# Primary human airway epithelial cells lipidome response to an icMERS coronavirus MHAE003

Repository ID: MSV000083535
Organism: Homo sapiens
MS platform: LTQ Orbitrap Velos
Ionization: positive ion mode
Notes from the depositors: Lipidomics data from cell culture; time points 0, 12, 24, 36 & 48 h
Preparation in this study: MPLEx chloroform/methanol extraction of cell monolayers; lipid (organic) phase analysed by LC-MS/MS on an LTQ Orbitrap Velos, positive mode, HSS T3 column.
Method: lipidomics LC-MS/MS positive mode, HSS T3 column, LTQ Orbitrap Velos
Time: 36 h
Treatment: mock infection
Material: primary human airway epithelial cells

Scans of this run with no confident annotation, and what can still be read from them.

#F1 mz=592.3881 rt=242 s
99.0803[20] <C6H11O+>
117.0543[16] <C5H9O3+>
133.0855[100] <C6H13O3+>
143.1063[22] <C8H15O2+>
177.1116[22] <C8H17O4+>
187.1322[15] <C10H19O3+>
231.1573[4] <C12H23O4+>
Interpretation: Tentative composition C26H58NO13+. Estimated probability 0.62.
Candidates for C26H54O13 [M+NH4]+, with the chance of each: 0.15 OCCOCCOCCOCCOCCOCCCCOCCOCCOCCOCCOCCOCCO | 0.85 other

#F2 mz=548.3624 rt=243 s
99.0802[33] <C6H11O+>
103.0386[7] <C4H7O3+>
117.0543[27] <C5H9O3+>
133.0854[100] <C6H13O3+>
143.1061[27] <C8H15O2+>
157.1329[7]
171.1484[5]
172.1577[4]
177.1112[17] <C8H17O4+>
187.1315[6] <C10H19O3+>
288.1548[5]
Interpretation: Likely formula C24H50O12 ([M+NH4]+, ion C24H54NO12+). Class: Organooxygen compounds. Estimated probability 0.80.

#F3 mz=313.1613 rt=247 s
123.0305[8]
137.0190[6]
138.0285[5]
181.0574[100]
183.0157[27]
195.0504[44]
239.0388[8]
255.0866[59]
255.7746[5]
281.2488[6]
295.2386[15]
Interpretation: Tentative composition C14H26NaO6+. A better scan would help confirm this. Some main peaks are unassigned, so the spectrum may be mixed.

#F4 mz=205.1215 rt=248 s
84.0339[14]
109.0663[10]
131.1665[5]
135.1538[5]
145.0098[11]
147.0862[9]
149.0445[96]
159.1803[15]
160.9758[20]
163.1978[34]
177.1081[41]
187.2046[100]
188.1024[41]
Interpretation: Tentative composition C13H17O2+. A better scan would help confirm this. Some main peaks are unassigned, so the spectrum may be mixed.

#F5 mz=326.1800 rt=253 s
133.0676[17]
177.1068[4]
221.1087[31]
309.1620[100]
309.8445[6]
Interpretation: Composition C13H28NO8+; not identified further. A better scan would help confirm this. Some main peaks are unassigned, so the spectrum may be mixed.

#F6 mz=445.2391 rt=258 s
123.0413[8] <C5H8NaO2+>
137.0568[11] <C6H10NaO2+>
138.0650[2]
139.0726[7] <C6H12NaO2+>
140.0803[3]
151.0728[2] <C7H12NaO2+>
179.1035[2] <C9H16NaO2+>
181.0829[32] <C8H14NaO3+>
183.0621[14] <C7H12NaO4+>
193.1189[2] <C10H18NaO2+>
195.0984[40] <C9H16NaO3+>
197.0776[4] <C8H14NaO4+>
197.1140[2] <C9H18NaO3+>
237.1453[8] <C12H22NaO3+>
239.1246[17] <C11H20NaO4+>
253.1402[42] <C12H22NaO4+>
255.1192[7] <C11H20NaO5+>
295.1506[2] <C14H24NaO5+>
297.1662[5] <C14H26NaO5+>
311.1817[11] <C15H28NaO5+>
313.1613[28] <C14H26NaO6+>
355.1714[2] <C16H28NaO7+>
371.2029[33]
445.2392[100] <C20H38NaO9+ (precursor)>
Interpretation: Tentative composition C20H38NaO9+. Estimated probability 0.69.

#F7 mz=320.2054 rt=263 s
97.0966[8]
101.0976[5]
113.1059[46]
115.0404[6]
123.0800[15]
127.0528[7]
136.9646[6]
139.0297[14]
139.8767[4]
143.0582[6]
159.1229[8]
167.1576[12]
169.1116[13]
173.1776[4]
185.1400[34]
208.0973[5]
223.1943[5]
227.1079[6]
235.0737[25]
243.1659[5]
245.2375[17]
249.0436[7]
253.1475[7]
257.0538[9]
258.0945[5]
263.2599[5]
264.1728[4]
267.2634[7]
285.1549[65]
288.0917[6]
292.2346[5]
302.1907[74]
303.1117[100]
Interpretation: Composition C15H30NO6+; not identified further. A better scan would help confirm this.

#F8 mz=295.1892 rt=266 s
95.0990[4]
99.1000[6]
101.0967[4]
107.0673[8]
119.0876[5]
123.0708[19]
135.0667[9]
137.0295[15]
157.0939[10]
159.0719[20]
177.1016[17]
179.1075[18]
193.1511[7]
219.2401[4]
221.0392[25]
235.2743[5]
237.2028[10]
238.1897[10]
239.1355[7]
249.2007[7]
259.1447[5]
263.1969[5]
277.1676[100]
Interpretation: Composition C17H27O4+; not identified further. A better scan would help confirm this. Some main peaks are unassigned, so the spectrum may be mixed.

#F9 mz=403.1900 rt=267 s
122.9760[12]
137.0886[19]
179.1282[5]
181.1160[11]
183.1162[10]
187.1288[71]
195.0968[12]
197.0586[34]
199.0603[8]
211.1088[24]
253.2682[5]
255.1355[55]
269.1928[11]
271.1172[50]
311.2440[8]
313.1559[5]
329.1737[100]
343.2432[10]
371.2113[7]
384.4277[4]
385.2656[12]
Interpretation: Tentative composition C17H32NaO9+. A better scan would help confirm this. Some main peaks are unassigned, so the spectrum may be mixed.

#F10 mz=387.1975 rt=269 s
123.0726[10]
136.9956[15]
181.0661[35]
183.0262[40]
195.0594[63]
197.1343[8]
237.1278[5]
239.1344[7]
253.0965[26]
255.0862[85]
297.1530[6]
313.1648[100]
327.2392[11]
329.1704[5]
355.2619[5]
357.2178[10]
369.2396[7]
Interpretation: Tentative composition C17H32NaO8+. A better scan would help confirm this.

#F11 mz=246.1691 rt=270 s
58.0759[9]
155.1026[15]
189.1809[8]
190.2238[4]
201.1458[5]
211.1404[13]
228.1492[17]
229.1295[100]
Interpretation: Tentative composition C12H24NO4+.

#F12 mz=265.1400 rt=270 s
125.0593[7] <C7H9O2+>
149.0592[81] <C9H9O2+>
192.1014[4]
201.1265[10] <C14H17O+>
219.1371[72] <C14H19O2+>
247.1321[100] <C15H19O3+>
247.1658[4]
265.1400[41] <C15H21O4+ (precursor)>
Interpretation: Tentative composition C15H21O4+. A better scan would help confirm this. Estimated probability 0.65.

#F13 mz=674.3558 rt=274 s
95.0489[9] <C6H7O+>
99.0438[50] <C5H7O2+>
111.0437[47] <C6H7O2+>
113.0594[14] <C6H9O2+>
115.0752[5] <C6H11O2+>
117.0907[13] <C6H13O2+>
125.0592[19] <C7H9O2+>
129.0542[17] <C6H9O3+>
131.0697[24] <C6H11O3+>
133.0493[11] <C5H9O4+>
133.0854[100] <C6H13O3+>
137.0590[13] <C8H9O2+>
155.0697[62] <C8H11O3+>
157.0858[5] <C8H13O3+>
173.0802[18] <C8H13O4+>
175.0958[9] <C8H15O4+>
177.1113[20] <C8H17O4+>
199.0955[15] <C10H15O4+>
217.1061[8] <C10H17O5+>
221.1013[5] <C9H17O6+>
243.1218[8] <C12H19O5+>
261.1321[9] <C12H21O6+>
287.1481[8] <C14H23O6+>
331.1741[5] <C16H27O7+>
639.3212[5] <C29H51O15+>
674.3542[7] <C29H56NO16+ (precursor)>
Interpretation: Likely formula C29H52O16 ([M+NH4]+, ion C29H56NO16+). Estimated probability 0.86.

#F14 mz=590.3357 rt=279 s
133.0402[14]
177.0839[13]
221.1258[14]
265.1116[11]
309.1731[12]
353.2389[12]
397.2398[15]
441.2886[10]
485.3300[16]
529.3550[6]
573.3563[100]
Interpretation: Composition C25H52NO14+; not identified further. A better scan would help confirm this. Some main peaks are unassigned, so the spectrum may be mixed.

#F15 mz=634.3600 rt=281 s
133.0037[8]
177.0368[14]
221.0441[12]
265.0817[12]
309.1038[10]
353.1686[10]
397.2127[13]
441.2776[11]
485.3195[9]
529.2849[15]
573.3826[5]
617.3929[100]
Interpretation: Composition C27H56NO15+; not identified further. A better scan would help confirm this. Some main peaks are unassigned, so the spectrum may be mixed.

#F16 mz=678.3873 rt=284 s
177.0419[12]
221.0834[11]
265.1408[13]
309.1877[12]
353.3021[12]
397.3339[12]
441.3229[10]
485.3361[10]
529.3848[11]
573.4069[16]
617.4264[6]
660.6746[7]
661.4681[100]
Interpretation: Composition C29H60NO16+; not identified further. A better scan would help confirm this. Some main peaks are unassigned, so the spectrum may be mixed.
